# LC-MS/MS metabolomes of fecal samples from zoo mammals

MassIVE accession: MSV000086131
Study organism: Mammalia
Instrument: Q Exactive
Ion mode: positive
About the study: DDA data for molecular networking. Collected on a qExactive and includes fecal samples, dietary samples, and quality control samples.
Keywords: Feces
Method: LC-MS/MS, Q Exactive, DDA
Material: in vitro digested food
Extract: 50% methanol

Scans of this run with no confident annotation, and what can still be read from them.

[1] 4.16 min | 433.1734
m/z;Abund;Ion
56.9228;3;
70.0651;22;C4H8N+
86.0966;10;C5H12N+
104.0117;4;
110.0715;6;
122.8632;4;
151.1115;5;C10H15O+
345.0968;5;C19H16NNaO4+•
433.1733;100;C23H26N2NaO5+ (precursor)
What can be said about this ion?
[M+Na]+ of C23H26N2O5; best candidate, uncertain: COc1cc(C=CC(=O)NCCCCNC(=O)C=Cc2ccc(O)cc2)ccc1O. Likely class: Cinnamic acids and derivatives. This ion alone may not settle the call.

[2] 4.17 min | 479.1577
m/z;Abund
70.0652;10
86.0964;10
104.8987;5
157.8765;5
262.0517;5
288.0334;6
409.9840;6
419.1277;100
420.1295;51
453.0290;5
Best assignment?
Ion formula probably C24H28KN2O6+. This ion alone may not settle the call.

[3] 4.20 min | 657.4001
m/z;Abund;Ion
70.0652;38;C4H8N+
86.0964;54;C5H12N+
104.0530;7;C4H10NS+
175.0900;16;C7H15N2OS+
183.1493;6;C10H19N2O+
199.1805;5;C11H23N2O+
203.0848;100;
229.1546;95;C11H21N2O3+
271.1462;9;
316.1686;54;
Best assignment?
Ion formula probably C31H57N6O7S+.

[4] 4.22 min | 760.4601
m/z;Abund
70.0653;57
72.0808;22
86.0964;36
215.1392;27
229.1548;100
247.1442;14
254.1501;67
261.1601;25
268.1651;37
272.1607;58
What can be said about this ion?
Fragments with one fitting formula: 86.0964 C5H12N+, 72.0808 C4H10N+, 70.0653 C4H8N+. Often a marker: 86.0964 (leucine or isoleucine immonium), 70.0653 (proline immonium); isomers are possible.

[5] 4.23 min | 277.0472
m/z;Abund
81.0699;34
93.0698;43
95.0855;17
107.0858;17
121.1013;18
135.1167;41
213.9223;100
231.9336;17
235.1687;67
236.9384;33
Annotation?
Ion formula probably C12H14KO5+. Some main peaks are unassigned, so the spectrum may be mixed.

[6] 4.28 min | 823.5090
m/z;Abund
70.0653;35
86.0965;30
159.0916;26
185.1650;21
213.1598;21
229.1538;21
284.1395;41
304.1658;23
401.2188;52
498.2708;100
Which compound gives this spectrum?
Fragments with one fitting formula: 159.0916 C10H11N2+, 86.0965 C5H12N+, 70.0653 C4H8N+. Often a marker: 159.0916 (tryptophan immonium), 86.0965 (leucine or isoleucine immonium), 70.0653 (proline immonium); isomers are possible.

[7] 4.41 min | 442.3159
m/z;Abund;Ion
67.9082;4;
86.0966;7;
177.0555;5;C10H9O3+
335.2359;11;
353.2473;100;C24H33O2+ (H11NO4 lost)
371.2565;39;
372.2624;5;
Annotation?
[M+NH4]+ of C24H40O6; best candidate, uncertain: CC(CCC(=O)O)C1CCC2C3C(O)C(O)C4CC(O)CCC4(C)C3CC(O)C12C. Likely class: Steroids and steroid derivatives.
Structure candidates for C24H40O6 [M+NH4]+, most likely first: CC(CCC(=O)O)C1CCC2C3C(O)C(O)C4CC(O)CCC4(C)C3CC(O)C12C 0.66; CC(CCC(=O)O)C1CCC2C3C(O)CC4(O)CC(O)CCC4(C)C3CC(O)C12C 0.04; 2b-Hydroxycholate, CC(CCC(=O)O)C1CCC2C3C(O)CC4CC(O)C(O)CC4(C)C3CC(O)C12C 0.03; something else 0.27

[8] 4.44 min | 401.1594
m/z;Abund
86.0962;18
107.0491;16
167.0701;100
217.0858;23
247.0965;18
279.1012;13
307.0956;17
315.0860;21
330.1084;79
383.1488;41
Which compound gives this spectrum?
Losses from the precursor: H2O to 383.1488. Fragments with one fitting formula: 107.0491 C7H7O+, 86.0962 C5H12N+. Often a marker: 86.0962 (leucine or isoleucine immonium); isomers are possible.

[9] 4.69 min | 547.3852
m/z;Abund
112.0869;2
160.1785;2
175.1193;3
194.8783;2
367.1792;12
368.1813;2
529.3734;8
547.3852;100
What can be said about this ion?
Ion formula probably C30H51N4O5+. A better scan would help confirm this.

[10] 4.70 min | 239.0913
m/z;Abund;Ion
119.0492;16;C8H7O+ (C4H8O4 lost)
147.0438;22;C9H7O2+ coumaroyl acylium
175.0391;85;C10H7O3+ (C2H8O2 lost)
176.0428;4;
178.0625;5;
180.0782;16;C10H12O3+•
197.0808;12;C10H13O4+ (C2H2O lost)
207.0651;100;C11H11O4+ (CH4O lost)
208.0688;12;
223.0595;12;C11H11O5+ (CH4 lost)
Annotation?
Likely Methyl sinapate, COC(=O)C=Cc1cc(OC)c(O)c(OC)c1 (C12H14O5, [M+H]+). Likely class: Cinnamic acids and derivatives.
Structure candidates for C12H14O5 [M+H]+, most likely first: Methyl sinapate, COC(=O)C=Cc1cc(OC)c(O)c(OC)c1 0.73; methyl 5-hydroxy-4-methoxy-2-(1-methoxyethenyl)benzoate, C=C(OC)c1cc(OC)c(O)cc1C(=O)OC 0.07; something else 0.20

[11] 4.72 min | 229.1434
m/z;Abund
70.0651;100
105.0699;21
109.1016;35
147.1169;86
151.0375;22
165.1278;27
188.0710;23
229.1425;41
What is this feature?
Losses from the precursor: CH2O2 + H2O to 165.1278. Fragments with one fitting formula: 165.1278 C11H17O+, 109.1016 C8H13+, 70.0651 C4H8N+. Often a marker: 70.0651 (proline immonium); isomers are possible.

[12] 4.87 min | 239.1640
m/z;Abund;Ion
69.0700;60;C5H9+ (C9H14O3 lost)
97.0648;39;C6H9O+ (C8H14O2 lost)
111.0805;27;C7H11O+ (C7H12O2 lost)
123.0810;10;C8H11O+ (C6H12O2 lost)
129.0909;100;C7H13O2+ (C7H10O lost)
147.1171;12;C11H15+ (C3H8O3 lost)
155.9740;10;
165.1273;37;C11H17O+ (C3H6O2 lost)
173.9844;10;
207.1381;10;C13H19O2+ (CH4O lost)
Which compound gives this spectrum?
Ion formula probably C14H23O3+.

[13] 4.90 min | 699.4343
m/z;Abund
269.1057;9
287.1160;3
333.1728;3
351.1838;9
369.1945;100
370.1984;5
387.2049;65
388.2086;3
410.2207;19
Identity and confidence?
Tentative formulas, best first: C36H64N2O9P+, score 0.16.

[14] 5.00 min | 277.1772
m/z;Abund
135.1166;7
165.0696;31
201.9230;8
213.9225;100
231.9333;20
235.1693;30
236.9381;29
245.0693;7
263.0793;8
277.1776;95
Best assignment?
Fragments with one fitting formula: 135.1166 C10H15+.

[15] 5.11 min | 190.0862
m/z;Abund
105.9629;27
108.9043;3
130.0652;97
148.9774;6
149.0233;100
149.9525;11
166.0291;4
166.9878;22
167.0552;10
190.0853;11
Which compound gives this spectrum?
Ion C11H12NO2+, likely [M+H]+ of C11H11NO2; structure open. Some main peaks are unassigned, so the spectrum may be mixed.

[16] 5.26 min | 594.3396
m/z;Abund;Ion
180.9017;2;
204.0620;4;
413.2669;24;C24H38NaO4+ (C9H11NO3 lost)
451.2346;2;
542.6114;2;
576.3293;13;C33H47NNaO6+ (H2O lost)
594.3394;100;C33H49NNaO7+ (precursor)
Best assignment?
[M+Na]+ of C33H49NO7; probably Tyr-CA, CC(CCC(=O)NC(Cc1ccc(O)cc1)C(=O)O)C1CCC2C3C(O)CC4CC(O)CCC4(C)C3CC(O)C12C or a near isomer. Likely class: Steroids and steroid derivatives.

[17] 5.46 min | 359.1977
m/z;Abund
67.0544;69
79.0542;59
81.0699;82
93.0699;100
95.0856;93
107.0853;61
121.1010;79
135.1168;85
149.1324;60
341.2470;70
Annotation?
Fragments with one fitting formula: 149.1324 C11H17+, 135.1168 C10H15+, 121.1010 C9H13+, 107.0853 C8H11+, 95.0856 C7H11+, 93.0699 C7H9+, 81.0699 C6H9+, 79.0542 C6H7+, 67.0544 C5H7+.

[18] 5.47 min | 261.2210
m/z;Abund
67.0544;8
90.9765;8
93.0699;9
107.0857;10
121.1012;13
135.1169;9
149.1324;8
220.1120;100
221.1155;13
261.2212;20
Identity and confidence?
Ion formula C18H29O+; adduct and structure open. Some main peaks are unassigned, so the spectrum may be mixed.

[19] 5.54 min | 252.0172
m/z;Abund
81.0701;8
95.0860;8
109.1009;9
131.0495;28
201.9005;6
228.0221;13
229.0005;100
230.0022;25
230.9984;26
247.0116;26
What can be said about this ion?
No annotation.

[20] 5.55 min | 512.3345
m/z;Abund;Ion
60.0811;3;
86.0964;10;C5H12N+
104.1069;85;C5H14NO+
124.9997;3;
184.0732;100;C5H15NO4P+
311.2585;2;
494.3217;5;
512.3358;3;C24H51NO8P+ (precursor)
Identity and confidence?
A weak lead: LPC 16:0;O, C24H50NO8P, [M+H]+.

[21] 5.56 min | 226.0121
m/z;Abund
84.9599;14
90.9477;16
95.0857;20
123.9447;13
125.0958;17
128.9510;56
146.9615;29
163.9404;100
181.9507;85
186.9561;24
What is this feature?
Reads as inorganic or metal-containing ion.

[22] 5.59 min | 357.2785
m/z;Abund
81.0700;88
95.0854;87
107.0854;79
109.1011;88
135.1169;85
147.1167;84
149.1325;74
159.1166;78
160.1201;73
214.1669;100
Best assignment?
Fragments with one fitting formula: 159.1166 C12H15+, 149.1325 C11H17+, 147.1167 C11H15+, 135.1169 C10H15+, 109.1011 C8H13+, 107.0854 C8H11+, 95.0854 C7H11+, 81.0700 C6H9+.

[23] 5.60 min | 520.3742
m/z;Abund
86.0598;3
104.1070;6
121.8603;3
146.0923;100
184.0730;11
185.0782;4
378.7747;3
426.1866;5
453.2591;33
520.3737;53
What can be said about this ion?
Fragments with one fitting formula: 146.0923 C5H12N3O2+, 104.1070 C5H14NO+.

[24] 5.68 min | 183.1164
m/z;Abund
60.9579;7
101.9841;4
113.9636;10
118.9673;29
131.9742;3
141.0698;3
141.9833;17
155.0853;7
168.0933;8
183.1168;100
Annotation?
Ion formula C14H15+; adduct and structure open. May be an in-source fragment.

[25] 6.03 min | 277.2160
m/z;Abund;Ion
81.0698;18;C6H9+ (C12H20O2 lost)
93.0698;23;C7H9+ (C11H20O2 lost)
107.0852;18;C8H11+ (C10H18O2 lost)
135.1167;18;C10H15+ (C8H14O2 lost)
149.1324;16;C11H17+ (C7H12O2 lost)
213.9225;100;
231.9325;24;
235.1691;34;C15H23O2+ (C3H6 lost)
236.9390;30;
277.2159;65;C18H29O2+ (precursor)
Which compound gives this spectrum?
Ion formula C18H29O2+; adduct and structure open.

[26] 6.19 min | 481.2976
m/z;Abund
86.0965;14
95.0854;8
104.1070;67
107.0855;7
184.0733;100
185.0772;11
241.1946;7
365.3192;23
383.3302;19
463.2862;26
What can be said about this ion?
Losses from the precursor: H2O to 463.2862. Fragments with one fitting formula: 107.0855 C8H11+, 104.1070 C5H14NO+, 95.0854 C7H11+, 86.0965 C5H12N+. Often a marker: 104.1070 (choline); isomers are possible.

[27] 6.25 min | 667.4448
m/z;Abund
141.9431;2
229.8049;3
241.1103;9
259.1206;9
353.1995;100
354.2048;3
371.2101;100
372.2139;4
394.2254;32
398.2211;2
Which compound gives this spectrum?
Tentative formulas, best first: C36H64N2O7P+, score 0.09.

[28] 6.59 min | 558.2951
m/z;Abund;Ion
71.0730;3;
86.0964;99;C5H12N+
104.1071;6;C5H14NO+
162.9556;100;C2H5KO4P+
226.2394;3;
289.8015;3;
337.2728;30;C21H37O3+
463.2713;3;
465.0693;3;
499.2199;5;
What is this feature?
Ion C26H50KNO7P+, likely [M+K]+ of C26H50NO7P; structure open.

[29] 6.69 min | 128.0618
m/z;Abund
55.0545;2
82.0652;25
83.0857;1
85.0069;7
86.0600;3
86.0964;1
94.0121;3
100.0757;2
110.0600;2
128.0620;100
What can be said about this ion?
No annotation.

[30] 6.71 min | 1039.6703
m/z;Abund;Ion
86.0964;8;C5H12N+
104.1069;83;C5H14NO+
124.9997;2;
184.0732;100;C5H15NO4P+
258.1098;2;
337.2734;2;
502.3287;11;C26H49NO6P+
520.3394;18;
What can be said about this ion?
Ion formula probably C52H101N2O14P2+. Likely class: Glycerophospholipids.
